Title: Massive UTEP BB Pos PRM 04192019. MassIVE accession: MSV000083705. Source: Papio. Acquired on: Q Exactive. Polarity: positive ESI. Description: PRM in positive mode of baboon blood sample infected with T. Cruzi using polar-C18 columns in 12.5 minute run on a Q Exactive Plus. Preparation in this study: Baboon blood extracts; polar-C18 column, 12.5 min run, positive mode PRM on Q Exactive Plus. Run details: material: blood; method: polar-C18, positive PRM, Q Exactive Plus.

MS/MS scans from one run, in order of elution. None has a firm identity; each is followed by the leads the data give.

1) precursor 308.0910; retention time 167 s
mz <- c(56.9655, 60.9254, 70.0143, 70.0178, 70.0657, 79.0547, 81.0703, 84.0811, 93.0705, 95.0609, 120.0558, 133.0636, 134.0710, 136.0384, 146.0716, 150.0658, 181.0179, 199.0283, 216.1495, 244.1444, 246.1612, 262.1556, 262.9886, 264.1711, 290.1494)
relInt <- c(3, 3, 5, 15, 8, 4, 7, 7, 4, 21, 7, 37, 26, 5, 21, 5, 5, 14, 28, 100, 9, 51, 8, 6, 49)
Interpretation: Low-mass fragments fit 95.0609 C5H7N2+, 84.0811 C5H10N+, 81.0703 C6H9+, 70.0657 C4H8N+.

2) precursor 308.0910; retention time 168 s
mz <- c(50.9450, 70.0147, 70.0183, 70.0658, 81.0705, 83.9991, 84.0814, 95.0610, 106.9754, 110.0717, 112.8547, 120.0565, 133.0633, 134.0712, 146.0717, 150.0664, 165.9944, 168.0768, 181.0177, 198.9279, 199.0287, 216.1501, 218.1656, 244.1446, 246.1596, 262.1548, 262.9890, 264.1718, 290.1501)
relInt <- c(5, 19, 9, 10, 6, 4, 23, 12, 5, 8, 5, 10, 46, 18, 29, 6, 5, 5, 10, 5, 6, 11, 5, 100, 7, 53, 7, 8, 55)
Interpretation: Low-mass fragments fit 95.0610 C5H7N2+, 84.0814 C5H10N+, 81.0705 C6H9+, 70.0658 C4H8N+. Often a marker: 84.0814 (lysine or pipecolate immonium); isomers are possible.

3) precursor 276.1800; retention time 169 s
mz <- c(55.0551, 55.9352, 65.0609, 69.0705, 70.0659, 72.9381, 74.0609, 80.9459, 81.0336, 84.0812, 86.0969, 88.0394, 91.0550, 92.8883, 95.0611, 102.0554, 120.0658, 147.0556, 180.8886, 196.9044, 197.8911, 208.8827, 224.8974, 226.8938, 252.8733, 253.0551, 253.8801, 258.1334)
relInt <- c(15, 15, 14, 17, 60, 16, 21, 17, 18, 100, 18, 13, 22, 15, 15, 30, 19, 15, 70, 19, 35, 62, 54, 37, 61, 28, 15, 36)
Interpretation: Ion formula C13H26NO5+; adduct and structure open. This scan alone may not settle the call.

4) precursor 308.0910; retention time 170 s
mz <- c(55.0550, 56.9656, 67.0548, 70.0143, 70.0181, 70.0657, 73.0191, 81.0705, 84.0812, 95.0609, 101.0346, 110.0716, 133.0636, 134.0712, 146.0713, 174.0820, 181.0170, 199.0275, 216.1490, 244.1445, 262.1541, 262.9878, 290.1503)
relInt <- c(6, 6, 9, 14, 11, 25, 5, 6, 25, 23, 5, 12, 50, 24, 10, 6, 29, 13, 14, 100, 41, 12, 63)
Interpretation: Low-mass fragments fit 95.0609 C5H7N2+, 84.0812 C5H10N+, 81.0705 C6H9+, 70.0657 C4H8N+, 67.0548 C5H7+, 55.0550 C4H7+. Often a marker: 84.0812 (lysine or pipecolate immonium), 70.0657 (proline immonium); isomers are possible.

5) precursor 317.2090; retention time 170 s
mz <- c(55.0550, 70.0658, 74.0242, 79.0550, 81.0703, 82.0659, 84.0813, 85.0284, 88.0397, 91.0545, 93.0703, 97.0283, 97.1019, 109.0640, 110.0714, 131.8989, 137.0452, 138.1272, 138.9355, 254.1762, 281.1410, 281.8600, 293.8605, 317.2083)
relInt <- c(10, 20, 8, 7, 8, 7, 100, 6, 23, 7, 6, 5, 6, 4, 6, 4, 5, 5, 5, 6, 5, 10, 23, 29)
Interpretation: Tentative composition C15H29N2O5+.
Assigned peaks: 317.2083 = C15H29N2O5+ (precursor); 254.1762 = C14H24NO3+ loss of CH5NO2; 138.1272 = C9H16N+ loss of C6H13NO5; 137.0452 = C4H9O5+ loss of C11H20N2; 109.0640 = C7H9O+; 97.1019 = C7H13+; 97.0283 = C5H5O2+; 93.0703 = C7H9+; 91.0545 = C7H7+; 88.0397 = C3H6NO2+; 85.0284 = C4H5O2+; 84.0813 = C5H10N+; 82.0659 = C5H8N+; 81.0703 = C6H9+; 79.0550 = C6H7+; 74.0242 = C2H4NO2+; 70.0658 = C4H8N+; 55.0550 = C4H7+
Ranked candidates for C15H28N2O5 [M+H]+: 34% 9-[[(5S)-5-amino-5-carboxypentyl]amino]-9-oxononanoic acid, NC(CCCCNC(=O)CCCCCCCC(=O)O)C(=O)O; 8% 9-[[(1S)-5-amino-1-carboxypentyl]amino]-9-oxononanoic acid, NCCCCC(NC(=O)CCCCCCCC(=O)O)C(=O)O (in silico); 58% something else

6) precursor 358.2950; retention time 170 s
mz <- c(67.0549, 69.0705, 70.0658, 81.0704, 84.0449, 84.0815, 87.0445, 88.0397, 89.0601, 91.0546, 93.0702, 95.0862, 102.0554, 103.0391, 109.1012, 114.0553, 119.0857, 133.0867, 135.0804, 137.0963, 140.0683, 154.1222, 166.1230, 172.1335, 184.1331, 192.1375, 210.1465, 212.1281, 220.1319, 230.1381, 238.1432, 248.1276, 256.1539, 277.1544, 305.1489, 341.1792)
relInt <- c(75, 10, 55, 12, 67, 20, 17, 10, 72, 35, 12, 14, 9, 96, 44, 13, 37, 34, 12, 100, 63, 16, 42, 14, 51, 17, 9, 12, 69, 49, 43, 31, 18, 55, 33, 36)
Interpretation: Tentative composition C20H40NO4+.
Assigned peaks: 230.1381 = C11H20NO4+ loss of C9H20; 192.1375 = C12H18NO+ loss of C8H22O3; 184.1331 = C10H18NO2+ loss of C10H22O2; 172.1335 = C9H18NO2+ loss of C11H22O2; 166.1230 = C10H16NO+ loss of C10H24O3; 154.1222 = C9H16NO+; 137.0963 = C9H13O+; 135.0804 = C9H11O+; 119.0857 = C9H11+; 114.0553 = C5H8NO2+; 109.1012 = C8H13+; 103.0391 = C4H7O3+; 102.0554 = C4H8NO2+; 95.0862 = C7H11+; 93.0702 = C7H9+; 91.0546 = C7H7+; 88.0397 = C3H6NO2+; 87.0445 = C4H7O2+; 84.0815 = C5H10N+; 84.0449 = C4H6NO+; 81.0704 = C6H9+; 70.0658 = C4H8N+; 69.0705 = C5H9+; 67.0549 = C5H7+

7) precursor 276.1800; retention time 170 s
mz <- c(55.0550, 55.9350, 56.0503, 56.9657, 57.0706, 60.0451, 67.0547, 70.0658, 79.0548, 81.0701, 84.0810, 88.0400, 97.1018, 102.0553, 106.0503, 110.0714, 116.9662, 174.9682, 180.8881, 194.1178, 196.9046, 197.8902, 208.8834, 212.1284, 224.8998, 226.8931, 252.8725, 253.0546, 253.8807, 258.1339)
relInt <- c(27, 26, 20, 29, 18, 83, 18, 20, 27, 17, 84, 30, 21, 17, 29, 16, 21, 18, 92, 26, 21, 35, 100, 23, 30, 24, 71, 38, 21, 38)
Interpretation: Ion formula C13H26NO5+; adduct and structure open. This scan alone may not settle the call.

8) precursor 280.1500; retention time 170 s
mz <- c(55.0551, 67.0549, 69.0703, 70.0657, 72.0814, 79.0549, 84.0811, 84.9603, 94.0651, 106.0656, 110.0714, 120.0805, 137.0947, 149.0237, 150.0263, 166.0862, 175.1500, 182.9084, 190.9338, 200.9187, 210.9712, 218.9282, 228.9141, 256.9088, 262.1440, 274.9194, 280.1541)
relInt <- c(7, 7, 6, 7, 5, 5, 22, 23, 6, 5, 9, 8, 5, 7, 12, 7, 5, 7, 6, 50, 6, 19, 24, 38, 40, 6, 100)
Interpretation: Likely inorganic or metal-containing ion. This scan alone may not settle the call.

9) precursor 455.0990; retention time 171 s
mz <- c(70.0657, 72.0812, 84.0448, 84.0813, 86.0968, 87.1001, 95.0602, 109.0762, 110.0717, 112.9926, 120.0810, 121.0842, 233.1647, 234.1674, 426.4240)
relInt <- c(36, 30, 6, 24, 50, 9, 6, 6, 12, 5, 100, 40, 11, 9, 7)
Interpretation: Low-mass fragments fit 120.0810 C8H10N+, 109.0762 C6H9N2+, 86.0968 C5H12N+, 84.0813 C5H10N+, 84.0448 C4H6NO+, 72.0812 C4H10N+, 70.0657 C4H8N+. Often a marker: 120.0810 (phenylalanine immonium), 86.0968 (leucine or isoleucine immonium), 84.0813 (lysine or pipecolate immonium); isomers are possible.

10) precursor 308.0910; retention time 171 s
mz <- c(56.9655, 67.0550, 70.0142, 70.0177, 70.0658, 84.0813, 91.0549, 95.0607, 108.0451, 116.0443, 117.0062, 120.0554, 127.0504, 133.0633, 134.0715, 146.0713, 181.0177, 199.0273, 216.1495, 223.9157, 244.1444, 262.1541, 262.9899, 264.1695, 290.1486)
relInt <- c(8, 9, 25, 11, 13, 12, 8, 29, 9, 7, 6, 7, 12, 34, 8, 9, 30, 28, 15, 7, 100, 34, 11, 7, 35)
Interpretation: Low-mass fragments fit 95.0607 C5H7N2+, 91.0549 C7H7+, 84.0813 C5H10N+, 70.0658 C4H8N+, 67.0550 C5H7+.

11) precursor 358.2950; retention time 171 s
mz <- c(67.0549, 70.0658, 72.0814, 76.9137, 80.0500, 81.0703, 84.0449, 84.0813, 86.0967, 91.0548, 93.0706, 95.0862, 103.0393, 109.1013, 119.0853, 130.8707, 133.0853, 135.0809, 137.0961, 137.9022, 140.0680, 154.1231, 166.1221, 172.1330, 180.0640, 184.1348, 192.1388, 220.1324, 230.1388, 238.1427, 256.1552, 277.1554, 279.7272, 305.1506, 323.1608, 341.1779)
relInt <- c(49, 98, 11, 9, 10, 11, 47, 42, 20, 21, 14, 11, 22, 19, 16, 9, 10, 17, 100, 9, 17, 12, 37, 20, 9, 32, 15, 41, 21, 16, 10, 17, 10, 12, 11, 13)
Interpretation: Tentative composition C20H40NO4+.
Assigned peaks: 230.1388 = C11H20NO4+ loss of C9H20; 192.1388 = C12H18NO+ loss of C8H22O3; 184.1348 = C10H18NO2+ loss of C10H22O2; 172.1330 = C9H18NO2+ loss of C11H22O2; 166.1221 = C10H16NO+ loss of C10H24O3; 154.1231 = C9H16NO+; 137.0961 = C9H13O+; 135.0809 = C9H11O+; 119.0853 = C9H11+; 109.1013 = C8H13+; 103.0393 = C4H7O3+; 95.0862 = C7H11+; 93.0706 = C7H9+; 91.0548 = C7H7+; 86.0967 = C5H12N+; 84.0813 = C5H10N+; 84.0449 = C4H6NO+; 81.0703 = C6H9+; 80.0500 = C5H6N+; 72.0814 = C4H10N+; 70.0658 = C4H8N+; 67.0549 = C5H7+

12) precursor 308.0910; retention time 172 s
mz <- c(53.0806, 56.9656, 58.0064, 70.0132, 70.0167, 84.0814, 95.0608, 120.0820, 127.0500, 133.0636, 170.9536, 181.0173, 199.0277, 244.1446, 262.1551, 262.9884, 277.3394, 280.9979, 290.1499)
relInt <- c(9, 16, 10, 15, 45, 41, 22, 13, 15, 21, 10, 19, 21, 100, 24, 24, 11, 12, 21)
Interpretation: Low-mass fragments fit 120.0820 C8H10N+, 95.0608 C5H7N2+, 84.0814 C5H10N+. Often a marker: 84.0814 (lysine or pipecolate immonium); isomers are possible.

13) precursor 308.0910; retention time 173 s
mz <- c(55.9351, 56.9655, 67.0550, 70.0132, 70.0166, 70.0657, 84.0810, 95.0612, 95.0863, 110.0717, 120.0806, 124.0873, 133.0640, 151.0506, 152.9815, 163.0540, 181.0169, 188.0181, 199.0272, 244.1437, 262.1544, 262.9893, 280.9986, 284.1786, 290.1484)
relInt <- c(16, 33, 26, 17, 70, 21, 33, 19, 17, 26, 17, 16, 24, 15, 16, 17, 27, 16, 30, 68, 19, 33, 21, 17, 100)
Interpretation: Low-mass fragments fit 95.0863 C7H11+, 95.0612 C5H7N2+, 84.0810 C5H10N+, 70.0657 C4H8N+, 67.0550 C5H7+. Often a marker: 84.0810 (lysine or pipecolate immonium), 70.0657 (proline immonium); isomers are possible.

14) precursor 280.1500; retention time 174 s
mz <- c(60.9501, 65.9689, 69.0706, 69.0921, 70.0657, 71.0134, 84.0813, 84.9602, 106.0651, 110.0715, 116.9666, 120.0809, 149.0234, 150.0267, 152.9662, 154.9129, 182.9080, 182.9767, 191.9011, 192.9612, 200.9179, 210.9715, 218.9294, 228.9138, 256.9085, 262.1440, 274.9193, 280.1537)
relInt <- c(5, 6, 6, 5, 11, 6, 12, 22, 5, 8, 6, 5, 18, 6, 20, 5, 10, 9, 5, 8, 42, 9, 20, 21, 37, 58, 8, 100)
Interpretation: Likely inorganic or metal-containing ion. This scan alone may not settle the call.

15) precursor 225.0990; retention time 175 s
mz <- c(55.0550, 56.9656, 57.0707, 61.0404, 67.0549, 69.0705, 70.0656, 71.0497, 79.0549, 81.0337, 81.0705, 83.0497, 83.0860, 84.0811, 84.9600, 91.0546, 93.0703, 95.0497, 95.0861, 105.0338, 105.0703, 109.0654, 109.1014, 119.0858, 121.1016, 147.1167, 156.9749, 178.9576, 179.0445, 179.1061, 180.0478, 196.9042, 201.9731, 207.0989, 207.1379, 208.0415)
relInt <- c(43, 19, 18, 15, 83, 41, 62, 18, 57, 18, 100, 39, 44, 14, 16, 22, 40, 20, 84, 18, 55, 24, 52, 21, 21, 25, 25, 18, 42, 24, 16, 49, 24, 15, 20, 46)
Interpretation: Losses from the precursor: C2H8NO4P to 84.0811. Low-mass fragments fit 121.1016 C9H13+, 119.0858 C9H11+, 109.1014 C8H13+, 105.0703 C8H9+, 95.0861 C7H11+, 93.0703 C7H9+, 91.0546 C7H7+, 84.0811 C5H10N+, 83.0860 C6H11+, 81.0705 C6H9+, 79.0549 C6H7+, 70.0656 C4H8N+, 69.0705 C5H9+, 67.0549 C5H7+, 57.0707 C4H9+, 55.0550 C4H7+. Often a marker: 91.0546 (benzyl or tropylium), 70.0656 (proline immonium); isomers are possible. Formula candidates: C9H13N4O3+, score 0.24.
